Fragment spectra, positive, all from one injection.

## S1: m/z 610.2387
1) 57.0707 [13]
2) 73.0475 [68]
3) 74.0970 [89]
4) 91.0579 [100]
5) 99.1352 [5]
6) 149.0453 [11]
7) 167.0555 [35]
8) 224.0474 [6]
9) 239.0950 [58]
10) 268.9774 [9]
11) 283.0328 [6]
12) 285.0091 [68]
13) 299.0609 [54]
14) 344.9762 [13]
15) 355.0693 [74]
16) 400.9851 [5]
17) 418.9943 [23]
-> Likely siloxane background ion. Retention time: 3.6 min.

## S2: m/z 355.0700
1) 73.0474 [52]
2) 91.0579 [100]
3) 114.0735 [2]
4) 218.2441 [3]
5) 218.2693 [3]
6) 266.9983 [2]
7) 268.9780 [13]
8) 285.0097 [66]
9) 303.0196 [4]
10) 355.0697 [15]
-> Likely siloxane background ion. Retention time: 3.6 min.

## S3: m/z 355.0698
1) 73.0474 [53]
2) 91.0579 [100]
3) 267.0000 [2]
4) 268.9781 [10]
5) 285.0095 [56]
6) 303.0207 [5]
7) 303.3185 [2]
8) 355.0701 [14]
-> Likely siloxane background ion. Retention time: 3.5 min.

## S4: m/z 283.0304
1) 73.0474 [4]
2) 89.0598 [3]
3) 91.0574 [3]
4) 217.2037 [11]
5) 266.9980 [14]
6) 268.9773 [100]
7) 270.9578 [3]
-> Likely inorganic or metal-containing ion. Retention time: 3.5 min.

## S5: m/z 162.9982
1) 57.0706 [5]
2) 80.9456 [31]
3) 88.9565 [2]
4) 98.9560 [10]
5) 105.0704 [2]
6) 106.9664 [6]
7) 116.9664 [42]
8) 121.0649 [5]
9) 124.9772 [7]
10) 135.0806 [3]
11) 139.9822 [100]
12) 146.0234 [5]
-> Likely inorganic or metal-containing ion. Retention time: 3.6 min.

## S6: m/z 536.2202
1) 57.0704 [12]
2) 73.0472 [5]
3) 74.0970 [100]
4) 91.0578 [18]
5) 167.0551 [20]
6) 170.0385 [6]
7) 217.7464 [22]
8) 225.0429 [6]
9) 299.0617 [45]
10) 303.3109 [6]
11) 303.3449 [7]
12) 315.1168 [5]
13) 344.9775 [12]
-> Likely siloxane background ion. Retention time: 3.6 min.

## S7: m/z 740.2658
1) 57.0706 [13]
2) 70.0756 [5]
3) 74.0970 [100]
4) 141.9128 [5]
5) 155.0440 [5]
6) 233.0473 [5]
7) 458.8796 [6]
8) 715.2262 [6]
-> Fragments with one fitting formula: 74.0970 C4H12N+, 57.0706 C4H9+. Retention time: 3.6 min.

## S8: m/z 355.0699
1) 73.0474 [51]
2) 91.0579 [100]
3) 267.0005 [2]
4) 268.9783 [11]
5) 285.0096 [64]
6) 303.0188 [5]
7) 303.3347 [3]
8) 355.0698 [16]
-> Likely siloxane background ion. Retention time: 3.4 min.

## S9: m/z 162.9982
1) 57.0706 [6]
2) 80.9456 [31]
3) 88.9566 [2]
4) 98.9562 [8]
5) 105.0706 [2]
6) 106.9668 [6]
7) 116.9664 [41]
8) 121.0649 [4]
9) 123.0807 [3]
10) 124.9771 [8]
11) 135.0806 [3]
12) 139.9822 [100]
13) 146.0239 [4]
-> Likely inorganic or metal-containing ion. Retention time: 3.5 min.

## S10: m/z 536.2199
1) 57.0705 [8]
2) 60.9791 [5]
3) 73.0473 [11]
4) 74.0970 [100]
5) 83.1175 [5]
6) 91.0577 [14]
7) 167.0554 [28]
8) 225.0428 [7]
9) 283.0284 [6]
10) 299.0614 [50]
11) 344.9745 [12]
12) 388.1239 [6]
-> Likely siloxane background ion. Retention time: 3.5 min.

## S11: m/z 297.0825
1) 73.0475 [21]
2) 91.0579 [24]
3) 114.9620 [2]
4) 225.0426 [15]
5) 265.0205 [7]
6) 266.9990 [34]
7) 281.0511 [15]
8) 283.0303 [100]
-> Probably not a sample metabolite as such: iron adduct ion, FeC10H25O4S+. Retention time: 3.5 min.

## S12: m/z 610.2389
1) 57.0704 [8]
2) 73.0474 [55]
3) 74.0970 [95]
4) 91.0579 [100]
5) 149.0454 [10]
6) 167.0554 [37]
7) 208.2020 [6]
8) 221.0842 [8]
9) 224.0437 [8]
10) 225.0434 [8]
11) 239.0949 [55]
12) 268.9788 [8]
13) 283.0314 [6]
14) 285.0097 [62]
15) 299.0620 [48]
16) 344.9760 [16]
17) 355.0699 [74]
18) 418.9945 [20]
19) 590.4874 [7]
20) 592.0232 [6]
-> Likely siloxane background ion. Retention time: 3.4 min.

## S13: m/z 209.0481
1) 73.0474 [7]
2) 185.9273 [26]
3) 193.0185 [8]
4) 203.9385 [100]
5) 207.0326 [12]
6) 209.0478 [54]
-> Likely inorganic or metal-containing ion. Retention time: 3.5 min.

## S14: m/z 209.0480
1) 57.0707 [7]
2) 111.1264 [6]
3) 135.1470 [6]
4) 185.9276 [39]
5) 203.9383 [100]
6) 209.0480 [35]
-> Likely inorganic or metal-containing ion. A better scan would help confirm this. Retention time: 3.4 min.

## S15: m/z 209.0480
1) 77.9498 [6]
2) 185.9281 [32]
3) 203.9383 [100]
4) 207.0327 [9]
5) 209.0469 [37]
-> Likely inorganic or metal-containing ion. Retention time: 3.6 min.

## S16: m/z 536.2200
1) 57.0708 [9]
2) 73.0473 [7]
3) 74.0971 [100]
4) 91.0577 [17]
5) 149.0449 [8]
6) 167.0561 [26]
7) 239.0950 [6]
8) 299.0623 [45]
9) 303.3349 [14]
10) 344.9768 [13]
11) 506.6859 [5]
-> Likely siloxane background ion. Retention time: 3.4 min.

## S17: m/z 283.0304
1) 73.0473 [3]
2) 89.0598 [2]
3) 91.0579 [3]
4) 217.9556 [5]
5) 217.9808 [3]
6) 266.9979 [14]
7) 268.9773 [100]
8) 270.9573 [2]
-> Likely inorganic or metal-containing ion. Retention time: 3.5 min.

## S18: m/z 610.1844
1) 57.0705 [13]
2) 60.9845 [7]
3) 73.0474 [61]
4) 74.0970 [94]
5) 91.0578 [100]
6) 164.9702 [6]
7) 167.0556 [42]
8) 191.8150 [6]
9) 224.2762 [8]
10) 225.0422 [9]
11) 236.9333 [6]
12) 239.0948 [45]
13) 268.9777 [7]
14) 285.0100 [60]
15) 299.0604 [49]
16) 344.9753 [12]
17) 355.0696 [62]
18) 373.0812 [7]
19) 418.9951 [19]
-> Likely siloxane background ion. Retention time: 3.5 min.

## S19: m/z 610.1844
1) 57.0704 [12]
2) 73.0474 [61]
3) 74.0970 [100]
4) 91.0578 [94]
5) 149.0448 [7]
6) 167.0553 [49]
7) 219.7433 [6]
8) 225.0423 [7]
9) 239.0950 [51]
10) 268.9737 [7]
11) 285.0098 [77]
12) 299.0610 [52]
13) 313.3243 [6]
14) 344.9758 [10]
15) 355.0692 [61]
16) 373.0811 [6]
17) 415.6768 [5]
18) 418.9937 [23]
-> Likely siloxane background ion. Retention time: 3.6 min.

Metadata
Acquired on: Q Exactive HF
Run details: method: C18 reverse phase, positive ESI, Q Exactive HF; run type: pooled QC
Study: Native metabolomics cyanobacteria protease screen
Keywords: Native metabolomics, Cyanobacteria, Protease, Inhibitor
